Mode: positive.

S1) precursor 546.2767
intense [over 33%]: 86.0964 [C5H12N+]; 146.0255; 159.0755 [C6H11N2O3+]; 185.1632; 187.0708 [C7H11N2O4+]; 245.0958; 247.1314; 300.1590 [C18H22NO3+]
moderate [8 to 33%]: 102.0535; 141.0675 [C6H9N2O2+]; 147.0743; 148.0607; 187.1031; 188.0822 [C10H10N3O+]; 203.0978; 215.1382 [C10H19N2O3+]; 226.1221 [C15H16NO+]; 229.1215 [C15H17O2+]; 241.0815 [C10H13N2O5+]; 244.1302; 246.1012; 248.1262; 253.1140 [C7H17N4O6+]; 258.1093; 259.0986; 272.1609 [C12H22N3O4+]; 273.1001; 301.1585 [C10H25N2O8+]
Annotation?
C23H40N5O10+; most likely C23H39N5O10 as [M+H]+. No structure assigned. This scan alone may not settle the call. Estimated probability 0.93. Retention time: 145 s.

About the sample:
MS platform: maXis
Treatment: Leucochoic acid
Setting: bioreactor
Time: 3 h
Dataset: Bile Acid Bioreactor Samples
